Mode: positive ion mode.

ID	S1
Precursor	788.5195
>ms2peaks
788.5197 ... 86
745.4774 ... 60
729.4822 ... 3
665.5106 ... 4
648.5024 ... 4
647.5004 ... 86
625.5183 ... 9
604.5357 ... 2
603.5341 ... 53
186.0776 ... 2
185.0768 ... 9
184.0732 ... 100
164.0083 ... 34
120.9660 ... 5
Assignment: Ion formula probably C43H76NNaO8P+. RT = 7.3 min Energy setting: 23.

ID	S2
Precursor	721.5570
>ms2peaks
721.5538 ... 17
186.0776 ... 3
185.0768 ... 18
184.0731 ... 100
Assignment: Lipid PC 31:0 (C39H78NO8P, [M+H]+); chains and positions are not fixed. What was isolated is the M+1 isotope of that ion. RT = 7.2 min Energy setting: 23.

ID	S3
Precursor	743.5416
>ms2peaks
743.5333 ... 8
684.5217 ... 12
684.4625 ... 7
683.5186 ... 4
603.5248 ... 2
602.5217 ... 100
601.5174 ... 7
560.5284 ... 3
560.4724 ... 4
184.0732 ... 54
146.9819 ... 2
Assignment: Ion formula probably C41H77NO8P+. What was isolated is the M+1 isotope of that ion. RT = 7.3 min Energy setting: 23.

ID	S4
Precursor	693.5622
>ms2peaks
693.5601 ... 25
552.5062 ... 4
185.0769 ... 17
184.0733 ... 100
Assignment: Lipid PC O-30:0 (C38H78NO7P, [M+H]+); chains and positions are not fixed. What was isolated is the M+1 isotope of that ion. RT = 7.3 min Energy setting: 23.

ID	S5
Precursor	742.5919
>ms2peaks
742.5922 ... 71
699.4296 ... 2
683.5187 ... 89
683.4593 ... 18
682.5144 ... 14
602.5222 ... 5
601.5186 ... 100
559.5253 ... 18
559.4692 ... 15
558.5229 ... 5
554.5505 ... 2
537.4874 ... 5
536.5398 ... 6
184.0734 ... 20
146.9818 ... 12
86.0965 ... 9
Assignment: The ion is C40H83N2NaO6P+. What was isolated is the M+1 isotope of that ion. The spectrum may be mixed. RT = 7.2 min Energy setting: 23.

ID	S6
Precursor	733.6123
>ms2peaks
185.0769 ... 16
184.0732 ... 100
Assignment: The ion is C41H84N2O6P+. Likely class: Sphingolipids. What was isolated is the M+2 isotope of that ion. The spectrum may be mixed. RT = 7.3 min Energy setting: 23.

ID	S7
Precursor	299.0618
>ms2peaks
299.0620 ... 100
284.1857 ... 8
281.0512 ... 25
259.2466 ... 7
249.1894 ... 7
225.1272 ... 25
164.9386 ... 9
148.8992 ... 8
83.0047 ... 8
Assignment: Ion formula probably C20H12OP+. May be an in-source fragment. RT = 7.3 min Energy setting: 23.

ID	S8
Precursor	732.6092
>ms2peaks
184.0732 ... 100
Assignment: The ion is C41H84N2O6P+. Likely class: Sphingolipids. What was isolated is the M+1 isotope of that ion. The spectrum may be mixed. RT = 7.3 min Energy setting: 23.

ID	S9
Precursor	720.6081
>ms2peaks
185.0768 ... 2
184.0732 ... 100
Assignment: Lipid SM 35:0;O2 (C40H83N2O6P, [M+H]+); chains and positions are not fixed. What was isolated is the M+1 isotope of that ion. The spectrum may be mixed. RT = 7.2 min Energy setting: 23.

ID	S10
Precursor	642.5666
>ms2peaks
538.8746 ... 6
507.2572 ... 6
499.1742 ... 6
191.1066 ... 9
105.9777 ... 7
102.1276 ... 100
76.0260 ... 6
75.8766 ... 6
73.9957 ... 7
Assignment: The ion is C38H76NO6+. A better scan would help confirm this. RT = 7.3 min Energy setting: 23.

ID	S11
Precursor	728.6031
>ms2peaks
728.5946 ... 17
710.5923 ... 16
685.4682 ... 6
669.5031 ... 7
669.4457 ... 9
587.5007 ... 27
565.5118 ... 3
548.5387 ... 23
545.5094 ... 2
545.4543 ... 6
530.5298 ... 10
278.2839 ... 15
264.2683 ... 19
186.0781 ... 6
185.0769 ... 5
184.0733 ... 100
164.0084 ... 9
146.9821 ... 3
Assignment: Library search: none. No formula scored well. Losses from the precursor: H2O to 710.5923, C6H12O6 to 548.5387. RT = 7.3 min Energy setting: 23.

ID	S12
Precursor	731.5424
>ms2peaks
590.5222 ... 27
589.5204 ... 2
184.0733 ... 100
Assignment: The ion is C40H77NO8P+. Likely class: Glycerophospholipids. What was isolated is the M+1 isotope of that ion. The spectrum may be mixed. RT = 7.3 min Energy setting: 23.

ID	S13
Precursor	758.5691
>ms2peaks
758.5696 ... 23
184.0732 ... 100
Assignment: A weak lead: PC 34:2, C42H80NO8P, [M+H]+. A better scan would help confirm this. RT = 7.2 min Energy setting: 23.

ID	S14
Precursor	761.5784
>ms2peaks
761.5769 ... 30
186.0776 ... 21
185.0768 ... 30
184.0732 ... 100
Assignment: Ion formula probably C41H82N2O8P+. This ion alone may not settle the call. RT = 7.2 min Energy setting: 23.

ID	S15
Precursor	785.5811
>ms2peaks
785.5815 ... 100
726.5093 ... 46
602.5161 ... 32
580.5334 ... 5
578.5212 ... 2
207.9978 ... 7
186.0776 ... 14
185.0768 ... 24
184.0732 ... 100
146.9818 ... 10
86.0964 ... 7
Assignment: Ion formula probably C43H82N2O8P+. This ion alone may not settle the call. RT = 7.2 min Energy setting: 23.

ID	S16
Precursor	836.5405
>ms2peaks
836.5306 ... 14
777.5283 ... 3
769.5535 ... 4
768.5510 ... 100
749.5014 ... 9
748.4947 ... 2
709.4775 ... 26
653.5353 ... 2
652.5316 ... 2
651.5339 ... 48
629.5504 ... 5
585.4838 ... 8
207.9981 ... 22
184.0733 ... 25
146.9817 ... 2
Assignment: Ion formula probably C46H79NO10P+. A better scan would help confirm this. RT = 7.3 min Energy setting: 23.

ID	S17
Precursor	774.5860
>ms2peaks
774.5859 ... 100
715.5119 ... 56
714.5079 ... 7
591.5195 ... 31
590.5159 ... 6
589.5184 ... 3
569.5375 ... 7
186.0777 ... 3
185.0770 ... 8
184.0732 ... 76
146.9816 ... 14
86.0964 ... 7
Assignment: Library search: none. No formula scored well. Losses from the precursor: C3H9N to 715.5119. RT = 7.3 min Energy setting: 23.

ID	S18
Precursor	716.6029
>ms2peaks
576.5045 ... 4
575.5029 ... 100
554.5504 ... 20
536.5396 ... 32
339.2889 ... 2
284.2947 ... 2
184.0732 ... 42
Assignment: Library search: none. No formula scored well. Losses from the precursor: C6H12O6 to 536.5396. The spectrum may be mixed. RT = 7.2 min Energy setting: 23.

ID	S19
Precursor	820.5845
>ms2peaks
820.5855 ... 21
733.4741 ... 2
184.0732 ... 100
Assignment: C47H83NO8P+; most likely C47H82NO8P as [M+H]+. No structure assigned. RT = 7.3 min Energy setting: 23.

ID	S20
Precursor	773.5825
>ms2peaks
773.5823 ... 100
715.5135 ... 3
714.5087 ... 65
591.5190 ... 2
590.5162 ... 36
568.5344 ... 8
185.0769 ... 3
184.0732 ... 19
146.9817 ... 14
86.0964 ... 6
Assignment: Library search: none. No formula scored well. Losses from the precursor: C3H9N to 714.5087. RT = 7.3 min Energy setting: 23.

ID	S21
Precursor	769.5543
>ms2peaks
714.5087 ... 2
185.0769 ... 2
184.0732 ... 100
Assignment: Ion formula probably C41H80NNaO8P+. Likely class: Glycerophospholipids. What was isolated is the M+1 isotope of that ion. RT = 7.3 min Energy setting: 23.

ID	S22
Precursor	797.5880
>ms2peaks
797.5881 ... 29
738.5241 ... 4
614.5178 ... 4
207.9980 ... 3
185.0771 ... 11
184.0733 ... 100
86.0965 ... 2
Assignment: Ion formula probably C45H83NO8P+. RT = 7.3 min Energy setting: 23.

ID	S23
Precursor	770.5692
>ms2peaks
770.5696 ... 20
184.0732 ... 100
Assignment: Ion formula probably C43H81NO8P+. RT = 7.2 min Energy setting: 23.

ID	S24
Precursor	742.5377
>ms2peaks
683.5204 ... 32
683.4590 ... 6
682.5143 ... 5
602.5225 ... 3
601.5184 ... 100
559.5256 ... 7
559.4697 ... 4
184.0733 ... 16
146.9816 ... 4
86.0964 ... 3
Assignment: Ion formula probably C41H77NO8P+. Likely class: Glycerophospholipids. RT = 7.3 min Energy setting: 23.

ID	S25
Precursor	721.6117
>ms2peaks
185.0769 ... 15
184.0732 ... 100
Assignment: Lipid SM 35:0;O2 (C40H83N2O6P, [M+H]+); chains and positions are not fixed. What was isolated is the M+2 isotope of that ion. The spectrum may be mixed. RT = 7.2 min Energy setting: 23.

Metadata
Sample origin: Homo sapiens
Acquired on: Thermo Orbitrap Exploris 240
Study design: Human fibroblasts were infected with HCMV or mock-infected and fed a deuterium-labeled LPC(17:0) tracer or ethanol vehicle. Lipids were extracted at 24, 48 and 72 hours post infection to measure PC synthesis via the Lands cycle.
This injection: strain: HFF-hTERT fibroblasts; material: cultured fibroblast cells; time: 24 hours post infection; treatment: HCMV infection (TB40/E-GFP); sample source: Primary human fibroblast cells (HFF)
Study: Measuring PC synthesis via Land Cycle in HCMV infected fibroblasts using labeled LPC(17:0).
